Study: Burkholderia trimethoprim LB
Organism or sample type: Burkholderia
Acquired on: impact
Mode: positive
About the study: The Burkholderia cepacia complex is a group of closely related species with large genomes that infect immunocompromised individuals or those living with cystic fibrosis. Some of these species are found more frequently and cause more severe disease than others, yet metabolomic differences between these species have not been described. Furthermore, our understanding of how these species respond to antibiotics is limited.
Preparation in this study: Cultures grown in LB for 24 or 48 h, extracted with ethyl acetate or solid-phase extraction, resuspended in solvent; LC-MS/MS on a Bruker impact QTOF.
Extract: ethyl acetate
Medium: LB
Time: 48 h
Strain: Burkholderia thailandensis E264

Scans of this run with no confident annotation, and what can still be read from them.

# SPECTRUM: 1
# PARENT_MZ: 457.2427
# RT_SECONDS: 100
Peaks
261.1226 | 10000 "C14H17N2O3+ loss of C10H16N2O2"
197.1277 | 3452 "C10H17N2O2+"
262.1261 | 1740
136.0750 | 1437 "C8H10NO+"
70.0642 | 747 "C4H8N+"
155.0802 | 657 "C7H11N2O2+"
107.0482 | 549 "C7H7O+"
198.1314 | 335
154.0728 | 294
233.1266 | 233
259.1133 | 232
169.1322 | 182
Call: Tentatively Mabetailiamide, CC(C)C1NC(=O)C2CCCN2C(=O)C(Cc2ccc(O)cc2)NC(=O)C2CCCN2C1=O or a related isomer (C24H32N4O5, [M+H]+). Likely class: Carboxylic acids and derivatives.
Possible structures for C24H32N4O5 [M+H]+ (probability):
Mabetailiamide, CC(C)C1NC(=O)C2CCCN2C(=O)C(Cc2ccc(O)cc2)NC(=O)C2CCCN2C1=O: 0.60
not listed: 0.40

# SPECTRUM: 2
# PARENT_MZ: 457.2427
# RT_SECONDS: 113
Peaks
261.1226 | 10000 "C14H17N2O3+ loss of C10H16N2O2"
197.1276 | 3450 "C10H17N2O2+"
136.0750 | 1667 "C8H10NO+"
262.1259 | 1315
70.0643 | 692 "C4H8N+"
107.0483 | 589 "C7H7O+"
155.0807 | 514 "C7H11N2O2+"
198.1311 | 343
233.1277 | 211
169.1335 | 159
154.0724 | 144
263.1287 | 120
147.0433 | 116
98.0594 | 115
Call: Tentatively Mabetailiamide, CC(C)C1NC(=O)C2CCCN2C(=O)C(Cc2ccc(O)cc2)NC(=O)C2CCCN2C1=O or a related isomer (C24H32N4O5, [M+H]+). Likely class: Carboxylic acids and derivatives.
Possible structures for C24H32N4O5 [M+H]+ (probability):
Mabetailiamide, CC(C)C1NC(=O)C2CCCN2C(=O)C(Cc2ccc(O)cc2)NC(=O)C2CCCN2C1=O: 0.60
not listed: 0.40

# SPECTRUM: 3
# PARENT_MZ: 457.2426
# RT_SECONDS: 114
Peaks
261.1229 | 10000 "C14H17N2O3+ loss of C10H16N2O2"
197.1277 | 3533 "C10H17N2O2+"
136.0751 | 1681 "C8H10NO+"
262.1258 | 1500
70.0644 | 751 "C4H8N+"
155.0808 | 603 "C7H11N2O2+"
107.0487 | 587 "C7H7O+"
198.1308 | 414
233.1277 | 292
169.1330 | 215
154.0725 | 208
147.0434 | 165
137.0790 | 156
98.0596 | 151
Call: Tentatively Mabetailiamide, CC(C)C1NC(=O)C2CCCN2C(=O)C(Cc2ccc(O)cc2)NC(=O)C2CCCN2C1=O or a related isomer (C24H32N4O5, [M+H]+). Likely class: Carboxylic acids and derivatives.
Possible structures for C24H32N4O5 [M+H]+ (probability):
Mabetailiamide, CC(C)C1NC(=O)C2CCCN2C(=O)C(Cc2ccc(O)cc2)NC(=O)C2CCCN2C1=O: 0.60
not listed: 0.40

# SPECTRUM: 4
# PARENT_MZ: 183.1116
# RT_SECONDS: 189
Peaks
155.1169 | 10000 "C8H15N2O+ loss of CO"
127.1220 | 4041 "C7H15N2+ loss of C2O2"
183.1121 | 3196 "C9H15N2O2+ precursor"
181.0961 | 1688
99.0543 | 1271 "C4H7N2O+ loss of C5H8O"
135.0903 | 1263 "C8H11N2+ loss of CH4O2"
156.1210 | 1077
86.0961 | 1005 "C5H12N+ loss of C4H3NO2"
115.0534 | 793
138.1263 | 777
112.0621 | 716
163.0849 | 674
87.0543 | 473 "C3H7N2O+ loss of C6H8O"
Call: Likely formula C9H14N2O2 ([M+H]+, ion C9H15N2O2+). A better scan would help confirm this.
Possible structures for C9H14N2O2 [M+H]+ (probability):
Cyclo(dehydroala-Leu), C=C1NC(=O)C(CC(C)C)NC1=O: 0.22
Brevibactin B, CC=C1NC(=O)C(C(C)C)NC1=O: 0.04
not listed: 0.74

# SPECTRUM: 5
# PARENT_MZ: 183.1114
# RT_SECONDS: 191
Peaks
155.1173 | 10000 "C8H15N2O+ loss of CO"
127.1220 | 3301 "C7H15N2+ loss of C2O2"
183.1109 | 2795 "C9H15N2O2+ precursor"
99.0540 | 1917 "C4H7N2O+ loss of C5H8O"
156.1198 | 1033
86.0959 | 942 "C5H12N+ loss of C4H3NO2"
112.0624 | 921
135.0902 | 881 "C8H11N2+ loss of CH4O2"
181.0963 | 864
115.0527 | 834
138.1270 | 690
87.0546 | 674 "C3H7N2O+ loss of C6H8O"
98.0957 | 570 "C6H12N+ loss of C3H3NO2"
163.0860 | 473
Call: Likely formula C9H14N2O2 ([M+H]+, ion C9H15N2O2+).
Possible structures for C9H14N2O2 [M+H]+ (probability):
Cyclo(dehydroala-Leu), C=C1NC(=O)C(CC(C)C)NC1=O: 0.25
Brevibactin B, CC=C1NC(=O)C(C(C)C)NC1=O: 0.04
not listed: 0.71

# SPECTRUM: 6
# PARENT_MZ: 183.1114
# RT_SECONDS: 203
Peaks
155.1170 | 10000 "C8H15N2O+ loss of CO"
127.1221 | 4504 "C7H15N2+ loss of C2O2"
183.1119 | 2452 "C9H15N2O2+ precursor"
86.0961 | 1136 "C5H12N+ loss of C4H3NO2"
112.0627 | 1136
99.0544 | 767 "C4H7N2O+ loss of C5H8O"
156.1212 | 754
115.0532 | 585
138.1263 | 531
70.0645 | 415 "C4H8N+ loss of C5H7NO2"
98.0967 | 403 "C6H12N+ loss of C3H3NO2"
128.1259 | 356
138.0901 | 334
84.0806 | 305
135.0918 | 283
Call: Likely formula C9H14N2O2 ([M+H]+, ion C9H15N2O2+).
Possible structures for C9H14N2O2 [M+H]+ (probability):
Cyclo(dehydroala-Leu), C=C1NC(=O)C(CC(C)C)NC1=O: 0.25
Brevibactin B, CC=C1NC(=O)C(C(C)C)NC1=O: 0.04
not listed: 0.71

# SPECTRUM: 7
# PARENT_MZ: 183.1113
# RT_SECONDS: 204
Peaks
155.1171 | 10000 "C8H15N2O+ loss of CO"
127.1220 | 4663 "C7H15N2+ loss of C2O2"
183.1111 | 2690 "C9H15N2O2+ precursor"
156.1195 | 1133
86.0956 | 1117 "C5H12N+ loss of C4H3NO2"
112.0624 | 981
99.0541 | 768 "C4H7N2O+ loss of C5H8O"
98.0959 | 473 "C6H12N+ loss of C3H3NO2"
115.0538 | 456
128.1261 | 396
138.1277 | 326
135.0916 | 235
84.0797 | 234
Call: Likely formula C9H14N2O2 ([M+H]+, ion C9H15N2O2+).
Possible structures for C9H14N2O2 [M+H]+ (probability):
Cyclo(dehydroala-Leu), C=C1NC(=O)C(CC(C)C)NC1=O: 0.25
Brevibactin B, CC=C1NC(=O)C(C(C)C)NC1=O: 0.04
not listed: 0.71

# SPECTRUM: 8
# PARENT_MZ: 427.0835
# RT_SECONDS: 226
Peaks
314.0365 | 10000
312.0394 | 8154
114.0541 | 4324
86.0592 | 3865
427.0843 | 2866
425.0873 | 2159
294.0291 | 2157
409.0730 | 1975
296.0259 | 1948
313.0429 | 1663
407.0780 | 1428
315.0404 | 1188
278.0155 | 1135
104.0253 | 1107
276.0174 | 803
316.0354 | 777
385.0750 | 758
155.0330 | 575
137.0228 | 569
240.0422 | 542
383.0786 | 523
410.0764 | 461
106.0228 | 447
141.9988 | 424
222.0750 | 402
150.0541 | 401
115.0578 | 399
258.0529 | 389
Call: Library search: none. No confident formula. Losses from the precursor: H2O to 409.0730, HF to 407.0780. Small ions: 114.0541 C5H8NO2+, 86.0592 C4H8NO+.

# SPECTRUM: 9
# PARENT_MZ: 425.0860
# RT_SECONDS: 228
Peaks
312.0396 | 10000 "C11H16Cl2NO5+ loss of C5H7NO2"
114.0543 | 3508 "C5H8NO2+"
314.0367 | 3198
425.0877 | 2871 "C16H23Cl2N2O7+ precursor"
86.0594 | 2496 "C4H8NO+"
294.0286 | 2268 "C11H14Cl2NO4+ loss of C5H9NO3"
407.0760 | 1708 "C16H21Cl2N2O6+ loss of H2O"
313.0432 | 1317
104.0255 | 1015 "C4H7ClN+"
383.0770 | 984
276.0189 | 880
296.0264 | 628
409.0730 | 501
408.0793 | 446
240.0422 | 372
155.0319 | 355
211.1437 | 328
278.0160 | 312
222.0764 | 308
137.0221 | 304
140.0020 | 302
212.1474 | 298
295.0323 | 296
150.0553 | 284
258.0529 | 264
385.0740 | 238
115.0572 | 235
170.0374 | 218
Call: Tentatively CC(=O)NC(C)C(=O)NC1C2C(=C(O)CC(O)C2O)C(=O)OC1(C)C(Cl)Cl (C16H22Cl2N2O7, [M+H]+).
Possible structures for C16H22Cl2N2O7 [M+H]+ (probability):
CC(=O)NC(C)C(=O)NC1C2C(=C(O)CC(O)C2O)C(=O)OC1(C)C(Cl)Cl: 0.57
not listed: 0.43

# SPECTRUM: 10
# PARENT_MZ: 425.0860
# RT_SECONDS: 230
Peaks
312.0396 | 10000 "C11H16Cl2NO5+ loss of C5H7NO2"
114.0541 | 3115 "C5H8NO2+"
314.0373 | 2932
425.0874 | 2698 "C16H23Cl2N2O7+ precursor"
86.0596 | 2549 "C4H8NO+"
294.0292 | 2399 "C14H12Cl2N2O+•"
407.0771 | 1757
104.0254 | 1000 "C4H7ClN+"
276.0187 | 950
313.0422 | 931
383.0775 | 789
296.0273 | 606 "C7H16Cl2NO7+ loss of C9H7N"
409.0744 | 583
140.0025 | 342
155.0327 | 329
408.0795 | 325
278.0157 | 301
150.0537 | 291
295.0331 | 279
168.0642 | 270
137.0229 | 259
240.0414 | 242
258.0513 | 239
204.0646 | 224
385.0758 | 221
222.0756 | 200
315.0387 | 195
222.0324 | 183
Call: Tentatively CC(=O)NC(C)C(=O)NC1C2C(=C(O)CC(O)C2O)C(=O)OC1(C)C(Cl)Cl (C16H22Cl2N2O7, [M+H]+).
Possible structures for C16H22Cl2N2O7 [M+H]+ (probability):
CC(=O)NC(C)C(=O)NC1C2C(=C(O)CC(O)C2O)C(=O)OC1(C)C(Cl)Cl: 0.57
not listed: 0.43

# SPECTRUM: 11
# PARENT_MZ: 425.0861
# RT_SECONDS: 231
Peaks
312.0395 | 10000 "C11H16Cl2NO5+ loss of C5H7NO2"
86.0594 | 3601 "C4H8NO+"
114.0540 | 3433 "C5H8NO2+"
314.0365 | 2891
294.0287 | 2727 "C11H14Cl2NO4+ loss of C5H9NO3"
425.0877 | 2474 "C16H23Cl2N2O7+ precursor"
407.0768 | 1755
104.0254 | 1555 "C4H7ClN+"
276.0179 | 1187 "C11H12Cl2NO3+ loss of C5H11NO4"
313.0430 | 1102
296.0251 | 983
383.0776 | 815
409.0729 | 613
150.0544 | 495 "C8H8NO2+"
155.0334 | 478 "C7H7O4+"
140.0018 | 469 "C4H8Cl2N+"
258.0520 | 469 "C11H13ClNO4+ loss of C5H10ClNO3"
295.0316 | 435
278.0151 | 425
240.0420 | 410
408.0792 | 405
204.0649 | 354
315.0417 | 348
222.0750 | 329
137.0230 | 315
168.0647 | 276
385.0758 | 271
222.0345 | 243
Call: Tentatively CC(=O)NC(C)C(=O)NC1C2C(=C(O)CC(O)C2O)C(=O)OC1(C)C(Cl)Cl (C16H22Cl2N2O7, [M+H]+).
Possible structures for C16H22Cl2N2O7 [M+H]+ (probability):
CC(=O)NC(C)C(=O)NC1C2C(=C(O)CC(O)C2O)C(=O)OC1(C)C(Cl)Cl: 0.56
not listed: 0.44

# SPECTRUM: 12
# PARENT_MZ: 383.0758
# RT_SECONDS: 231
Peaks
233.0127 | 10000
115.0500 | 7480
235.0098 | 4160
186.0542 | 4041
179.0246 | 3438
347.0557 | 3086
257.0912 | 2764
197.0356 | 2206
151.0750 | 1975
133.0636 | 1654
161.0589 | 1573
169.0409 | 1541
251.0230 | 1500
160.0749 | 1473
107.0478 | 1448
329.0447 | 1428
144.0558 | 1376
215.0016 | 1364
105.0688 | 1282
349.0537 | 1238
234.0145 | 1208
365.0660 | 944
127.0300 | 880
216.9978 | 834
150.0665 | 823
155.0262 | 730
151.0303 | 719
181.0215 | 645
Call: Reads as metal adduct ion.

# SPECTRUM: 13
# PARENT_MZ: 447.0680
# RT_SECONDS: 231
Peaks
447.0691 | 10000 "C16H22Cl2N2NaO7+ precursor"
375.1147 | 547
290.0619 | 473 "C12H13NNaO6+ loss of C4H9Cl2NO"
204.1227 | 388 "C9H18NO4+"
Call: Likely formula C16H22Cl2N2O7 ([M+Na]+, ion C16H22Cl2N2NaO7+). This ion alone may not settle the call.

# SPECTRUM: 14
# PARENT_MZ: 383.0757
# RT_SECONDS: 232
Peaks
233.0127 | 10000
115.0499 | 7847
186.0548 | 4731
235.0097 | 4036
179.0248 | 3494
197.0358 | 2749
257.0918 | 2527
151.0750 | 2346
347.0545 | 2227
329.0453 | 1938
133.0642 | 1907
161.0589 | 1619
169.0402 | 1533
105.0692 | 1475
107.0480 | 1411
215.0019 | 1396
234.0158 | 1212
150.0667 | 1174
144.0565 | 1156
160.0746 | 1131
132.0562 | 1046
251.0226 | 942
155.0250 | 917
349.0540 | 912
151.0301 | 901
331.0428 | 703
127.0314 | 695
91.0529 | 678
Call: Reads as metal adduct ion.

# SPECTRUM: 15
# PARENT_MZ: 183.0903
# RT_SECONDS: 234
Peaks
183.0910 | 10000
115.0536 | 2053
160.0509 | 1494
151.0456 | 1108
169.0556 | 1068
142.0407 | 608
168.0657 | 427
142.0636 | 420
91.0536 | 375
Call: Best structure, with high confidence: Harman, Cc1nccc2c1[nH]c1ccccc12 (C12H10N2, [M+H]+).

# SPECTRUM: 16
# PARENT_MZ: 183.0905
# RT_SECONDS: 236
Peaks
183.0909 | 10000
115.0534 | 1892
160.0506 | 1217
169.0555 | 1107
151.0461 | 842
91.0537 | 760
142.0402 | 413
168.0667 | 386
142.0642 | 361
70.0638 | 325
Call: Best structure, with high confidence: Harman, Cc1nccc2c1[nH]c1ccccc12 (C12H10N2, [M+H]+).

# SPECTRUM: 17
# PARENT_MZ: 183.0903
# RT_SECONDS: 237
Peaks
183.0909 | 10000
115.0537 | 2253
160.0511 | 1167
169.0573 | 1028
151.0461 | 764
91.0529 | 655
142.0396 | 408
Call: Likely Harman, Cc1nccc2c1[nH]c1ccccc12 (C12H10N2, [M+H]+).

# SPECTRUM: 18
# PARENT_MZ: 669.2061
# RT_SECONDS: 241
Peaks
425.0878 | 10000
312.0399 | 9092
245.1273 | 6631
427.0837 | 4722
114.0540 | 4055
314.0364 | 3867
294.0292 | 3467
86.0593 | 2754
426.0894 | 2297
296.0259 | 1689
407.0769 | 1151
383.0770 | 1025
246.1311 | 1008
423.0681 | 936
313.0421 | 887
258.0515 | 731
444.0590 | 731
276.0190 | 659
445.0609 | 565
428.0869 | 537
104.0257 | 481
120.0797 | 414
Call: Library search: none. No confident formula. Small ions: 114.0540 C5H8NO2+, 86.0593 C4H8NO+.

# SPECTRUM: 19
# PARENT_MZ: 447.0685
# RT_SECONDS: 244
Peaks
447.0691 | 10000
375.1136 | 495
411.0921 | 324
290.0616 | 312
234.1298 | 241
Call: The ion is C16H22Cl2N2NaO7+. This ion alone may not settle the call.
